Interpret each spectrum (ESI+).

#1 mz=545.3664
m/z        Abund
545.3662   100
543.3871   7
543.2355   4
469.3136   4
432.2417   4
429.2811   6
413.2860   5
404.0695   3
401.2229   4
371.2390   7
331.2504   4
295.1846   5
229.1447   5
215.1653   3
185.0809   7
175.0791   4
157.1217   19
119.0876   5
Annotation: Tentative composition C27H54NaO9+. Another ion of the same compound would help confirm this. Observed at 10.2 min.

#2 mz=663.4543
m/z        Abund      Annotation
663.4531   12         C42H64O4P+ (precursor)
660.4570   5
608.3879   7
607.3915   24         C38H56O4P+ (C4H8 lost)
553.3402   6
552.3317   17
551.3305   52         C34H48O4P+
497.2539   5
496.2686   39
495.2644   100        C30H40O4P+
440.2052   16
439.2015   38         C26H32O4P+
437.2295   4
383.1403   12         C22H24O4P+
Annotation: [M+H]+ of C42H63O4P, probably Tris(2,4-di-tert-butylphenyl)phosphate, CC(C)(C)c1ccc(OP(=O)(Oc2ccc(C(C)(C)C)cc2C(C)(C)C)Oc2ccc(C(C)(C)C)cc2C(C)(C)C)c(C(C)(C)C)c1. Class: Organic phosphoric acids and derivatives. Confidence 0.82. Observed at 10.4 min.
Chance of each structure for C42H63O4P [M+H]+: Tris(2,4-di-tert-butylphenyl)phosphate, CC(C)(C)c1ccc(OP(=O)(Oc2ccc(C(C)(C)C)cc2C(C)(C)C)Oc2ccc(C(C)(C)C)cc2C(C)(C)C)c(C(C)(C)C)c1, p=0.82; none of these, p=0.18

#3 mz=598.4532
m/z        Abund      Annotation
585.4075   8
487.3232   11
429.2869   13
411.2720   10
371.2423   14
353.2304   12
331.2124   7
295.1938   7
291.2202   9
233.1746   14         C12H25O4+
216.1678   10
215.1644   41         C12H23O3+
206.1418   7
175.1329   12         C9H19O3+
159.1340   8
158.1251   10
157.1220   100        C9H17O2+
115.0782   17
Annotation: Tentative composition C30H64NO10+. Confidence 0.56. Observed at 10.7 min.

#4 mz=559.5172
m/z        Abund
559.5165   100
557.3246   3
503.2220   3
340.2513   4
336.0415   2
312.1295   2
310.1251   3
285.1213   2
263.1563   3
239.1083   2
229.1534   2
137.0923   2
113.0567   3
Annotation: Tentative composition C34H68N2NaO2+. Another ion of the same compound would help confirm this. Observed at 11.1 min.

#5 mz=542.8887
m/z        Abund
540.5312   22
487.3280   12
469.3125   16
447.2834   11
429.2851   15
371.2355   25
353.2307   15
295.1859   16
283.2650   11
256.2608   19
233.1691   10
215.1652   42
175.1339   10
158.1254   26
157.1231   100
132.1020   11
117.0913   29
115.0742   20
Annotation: Small ions: 132.1020 C6H14NO2+, 117.0913 C6H13O2+. No formula scored well. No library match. Observed at 10.2 min.

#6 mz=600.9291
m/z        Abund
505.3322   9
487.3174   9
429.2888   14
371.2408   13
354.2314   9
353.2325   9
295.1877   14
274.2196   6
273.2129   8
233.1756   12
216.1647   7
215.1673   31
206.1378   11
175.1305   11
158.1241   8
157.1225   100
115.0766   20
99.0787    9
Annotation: Small ions: 157.1225 C9H17O2+. No formula scored well. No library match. Observed at 10.7 min.

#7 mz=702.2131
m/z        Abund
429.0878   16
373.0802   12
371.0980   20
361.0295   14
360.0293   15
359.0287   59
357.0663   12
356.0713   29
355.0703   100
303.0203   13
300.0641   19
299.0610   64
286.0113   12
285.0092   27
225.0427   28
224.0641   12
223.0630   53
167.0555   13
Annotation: Reads as siloxane background ion. Confidence 0.95. Observed at 10.6 min.

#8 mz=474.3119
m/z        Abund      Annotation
419.2481   8
418.2529   8
363.1899   20
362.1865   100        C20H29NO3P+
307.1324   15         C16H22NO3P+•
306.1253   67         C16H21NO3P+
250.0622   33         C12H13NO3P+
Annotation: Tentative composition C28H45NO3P+. Confidence 0.72. Observed at 9.9 min.
Chance of each structure for C28H44NO3P [M+H]+: CC(C)(C)c1ccc(OP(N)(=O)Oc2ccc(C(C)(C)C)cc2C(C)(C)C)c(C(C)(C)C)c1 (in silico), p=0.18; none of these, p=0.82

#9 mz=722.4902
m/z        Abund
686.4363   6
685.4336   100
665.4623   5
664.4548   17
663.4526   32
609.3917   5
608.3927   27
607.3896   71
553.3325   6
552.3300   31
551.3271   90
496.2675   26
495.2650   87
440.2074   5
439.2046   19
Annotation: No formula scored well. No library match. Observed at 9.8 min.

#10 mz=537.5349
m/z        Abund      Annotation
499.2693   6
299.3039   18         C18H39N2O+
283.2825   29
282.2787   100        C18H36NO+
281.2962   16         C18H37N2+
Annotation: [M+H]+ of C34H68N2O2; a weak lead is N-[2-(hexadecanoylamino)ethyl]hexadecanamide, CCCCCCCCCCCCCCCC(=O)NCCNC(=O)CCCCCCCCCCCCCCC or something close to it. Class: Fatty Acyls. This scan alone may not settle the call. Confidence 0.67. Observed at 11.1 min.
Chance of each structure for C34H68N2O2 [M+H]+: N-[2-(hexadecanoylamino)ethyl]hexadecanamide, CCCCCCCCCCCCCCCC(=O)NCCNC(=O)CCCCCCCCCCCCCCC, p=0.67; none of these, p=0.33

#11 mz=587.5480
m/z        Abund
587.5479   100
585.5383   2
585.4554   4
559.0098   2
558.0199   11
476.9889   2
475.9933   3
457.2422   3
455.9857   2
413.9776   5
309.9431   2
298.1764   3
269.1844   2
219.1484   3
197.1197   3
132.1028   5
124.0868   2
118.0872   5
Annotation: Ion formula C36H72N2NaO2+; adduct and structure open. Another ion of the same compound would help confirm this. Observed at 10.5 min.

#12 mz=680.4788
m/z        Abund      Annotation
664.4563   14
663.4526   28         C42H64O4P+ (NH3 lost)
609.3954   5
608.3917   24
607.3893   63         C38H56O4P+ (C4H11N lost)
553.3345   6
552.3311   31
551.3270   97         C34H48O4P+
497.2693   6
496.2679   31
495.2649   100        C30H40O4P+
440.2083   6
439.2030   23         C26H32O4P+
Annotation: [M+NH4]+ of C42H63O4P, probably Tris(2,4-di-tert-butylphenyl)phosphate, CC(C)(C)c1ccc(OP(=O)(Oc2ccc(C(C)(C)C)cc2C(C)(C)C)Oc2ccc(C(C)(C)C)cc2C(C)(C)C)c(C(C)(C)C)c1. Class: Organic phosphoric acids and derivatives. Confidence 0.80. Observed at 9.8 min.
Chance of each structure for C42H63O4P [M+NH4]+: Tris(2,4-di-tert-butylphenyl)phosphate, CC(C)(C)c1ccc(OP(=O)(Oc2ccc(C(C)(C)C)cc2C(C)(C)C)Oc2ccc(C(C)(C)C)cc2C(C)(C)C)c(C(C)(C)C)c1, p=0.80; none of these, p=0.20

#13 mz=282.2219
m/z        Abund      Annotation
282.2223   100        C20H28N+ (precursor)
238.1172   4
224.1374   5
212.1402   3
211.1326   12
210.1284   14         C15H16N+ (C5H12 lost)
170.0969   4          C12H12N+
134.0965   73         C9H12N+
109.1003   3          C8H13+
95.0856    5          C7H11+
Annotation: Ion C20H28N+, likely [M+H]+ of C20H27N; structure open. This scan alone may not settle the call. Confidence 0.81. Observed at 9.9 min.
Chance of each structure for C20H27N [M+H]+: N-phenyl-4-(2,4,4-trimethylpentan-2-yl)aniline, CC(C)(C)CC(C)(C)c1ccc(Nc2ccccc2)cc1, p=0.17; DBDPA, CC(C)(C)c1ccc(Nc2ccc(C(C)(C)C)cc2)cc1, p=0.13; N-butan-2-yl-2,4,6-trimethyl-N-(4-methylphenyl)aniline, CCC(C)N(c1ccc(C)cc1)c1c(C)cc(C)cc1C, p=0.04; none of these, p=0.66

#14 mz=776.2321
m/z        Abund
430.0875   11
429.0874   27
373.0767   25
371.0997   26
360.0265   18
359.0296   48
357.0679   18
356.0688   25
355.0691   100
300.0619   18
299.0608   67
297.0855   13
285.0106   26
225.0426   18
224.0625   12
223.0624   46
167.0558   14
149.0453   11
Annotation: Reads as siloxane background ion. Confidence 0.95. Observed at 11.1 min.

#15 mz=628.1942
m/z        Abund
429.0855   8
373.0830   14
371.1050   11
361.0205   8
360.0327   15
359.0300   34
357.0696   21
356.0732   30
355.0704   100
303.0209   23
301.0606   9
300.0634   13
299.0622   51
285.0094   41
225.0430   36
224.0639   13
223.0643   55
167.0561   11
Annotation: Reads as siloxane background ion. Confidence 0.95. Observed at 10.1 min.

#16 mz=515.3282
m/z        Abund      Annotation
515.3258   6          C31H48O4P+ (precursor)
460.2713   7
459.2618   24
405.2129   5
404.2057   27
403.2026   100        C23H32O4P+
348.1454   10
347.1407   70         C19H24O4P+
292.0788   8
291.0787   50         C15H16O4P+
215.0469   7          C9H12O4P+
197.0349   12
Annotation: Ion C31H48O4P+, likely [M+H]+ of C31H47O4P; structure open. Confidence 0.89. Observed at 10.3 min.
Chance of each structure for C31H47O4P [M+H]+: CC(=O)CP(=O)(Oc1ccc(C(C)(C)C)cc1C(C)(C)C)Oc1ccc(C(C)(C)C)cc1C(C)(C)C (in silico), p=0.06; CC(C)(C)c1cc2c(c(C(C)(C)C)c1)OP(=O)(O)Oc1c(cc(C(C)(C)C)cc1C(C)(C)C)CCC2, p=0.06; none of these, p=0.88

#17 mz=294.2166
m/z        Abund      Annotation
294.2204   40         C16H28N3O2+ (precursor)
250.1609   20
249.1594   100        C14H21N2O2+ (C2H7N lost)
248.1492   6
247.1426   26
221.1638   44         C13H21N2O+ (C3H7NO lost)
215.9988   9
194.1300   10
193.1325   9          C11H17N2O+
182.1216   5
180.1014   5          C10H14NO2+
179.0891   5
165.1070   6
162.0900   10
152.1064   5          C9H14NO+
137.0712   28         C7H9N2O+
134.0943   9
125.0707   18         C6H9N2O+
Annotation: Tentative composition C16H28N3O2+. Confidence 0.70. Observed at 11.0 min.

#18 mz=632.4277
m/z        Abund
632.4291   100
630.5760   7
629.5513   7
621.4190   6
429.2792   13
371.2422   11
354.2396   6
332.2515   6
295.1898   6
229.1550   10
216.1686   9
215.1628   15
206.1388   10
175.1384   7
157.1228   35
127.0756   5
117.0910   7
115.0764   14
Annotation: Small ions: 157.1228 C9H17O2+, 127.0756 C7H11O2+, 117.0910 C6H13O2+. No formula scored well. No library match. Observed at 10.9 min.

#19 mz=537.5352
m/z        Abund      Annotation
299.3044   16         C18H39N2O+
283.2824   19
282.2795   100        C18H36NO+
281.2958   16         C18H37N2+
Annotation: [M+H]+ of C34H68N2O2; a weak lead is N-[2-(hexadecanoylamino)ethyl]hexadecanamide, CCCCCCCCCCCCCCCC(=O)NCCNC(=O)CCCCCCCCCCCCCCC or something close to it. Class: Fatty Acyls. Confidence 0.68. Observed at 10.5 min.
Chance of each structure for C34H68N2O2 [M+H]+: N-[2-(hexadecanoylamino)ethyl]hexadecanamide, CCCCCCCCCCCCCCCC(=O)NCCNC(=O)CCCCCCCCCCCCCCC, p=0.68; none of these, p=0.32

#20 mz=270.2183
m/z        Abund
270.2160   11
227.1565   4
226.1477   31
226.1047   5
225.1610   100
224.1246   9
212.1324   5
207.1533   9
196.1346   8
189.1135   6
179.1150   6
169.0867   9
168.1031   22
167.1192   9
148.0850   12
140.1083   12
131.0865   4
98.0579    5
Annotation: Ion formula C14H28N3O2+; adduct and structure open. This scan alone may not settle the call. Observed at 10.9 min.

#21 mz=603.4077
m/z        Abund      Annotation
603.4088   100        C30H60NaO10+ (precursor)
601.5295   5
527.3541   2          C27H52NaO8+ (C3H8O2 lost)
487.3237   3          C24H48NaO8+
469.3263   1
433.2455   1
429.2823   3          C21H42NaO7+
371.2460   3
353.2297   1          C18H34NaO5+
313.2020   2          C17H29O5+
295.1865   2          C15H28NaO4+
215.1618   2
206.1380   1
158.1270   1
157.1224   12         C9H17O2+
117.0911   2          C6H13O2+
115.0762   2          C6H11O2+
99.0797    1          C6H11O+
Annotation: Tentative composition C30H60NaO10+. Confidence 0.63. Observed at 10.7 min.

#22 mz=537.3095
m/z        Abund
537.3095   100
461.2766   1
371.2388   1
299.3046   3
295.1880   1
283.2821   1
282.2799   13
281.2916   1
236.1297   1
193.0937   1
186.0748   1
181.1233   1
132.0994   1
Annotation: Tentative composition C31H47NaO4P+. Another ion of the same compound would help confirm this. Observed at 10.2 min.

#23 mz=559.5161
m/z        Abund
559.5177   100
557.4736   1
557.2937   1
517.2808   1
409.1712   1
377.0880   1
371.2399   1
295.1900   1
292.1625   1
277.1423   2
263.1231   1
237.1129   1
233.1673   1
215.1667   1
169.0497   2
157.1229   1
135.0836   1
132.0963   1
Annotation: Ion formula C34H68N2NaO2+; adduct and structure open. Another ion of the same compound would help confirm this. Observed at 10.4 min.

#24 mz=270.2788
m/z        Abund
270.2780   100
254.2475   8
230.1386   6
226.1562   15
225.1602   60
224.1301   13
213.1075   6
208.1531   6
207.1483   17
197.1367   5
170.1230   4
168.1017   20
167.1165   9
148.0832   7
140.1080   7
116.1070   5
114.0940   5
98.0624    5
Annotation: Tentative composition C17H36NO+. Much of the strong signal is not assigned to this ion. Observed at 10.3 min.

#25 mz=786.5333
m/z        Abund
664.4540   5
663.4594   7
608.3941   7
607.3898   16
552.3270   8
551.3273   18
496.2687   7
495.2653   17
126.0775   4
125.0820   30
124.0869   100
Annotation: Small ions: 125.0820 C5H9N4+, 124.0869 C6H10N3+. No formula scored well. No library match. Observed at 9.9 min.

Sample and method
Sample origin: Cutibacterium acnes
MS platform: maXis
Preparation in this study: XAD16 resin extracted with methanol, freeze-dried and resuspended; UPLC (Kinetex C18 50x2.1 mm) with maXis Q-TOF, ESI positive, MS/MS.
Extract: methanol-water (4:1)
Medium: BHI with XAD16
Setting: anaerobic
Method: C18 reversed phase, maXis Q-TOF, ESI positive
Strain: KPA171202
Material: culture XAD16 extract
Treatment: monoculture
Project: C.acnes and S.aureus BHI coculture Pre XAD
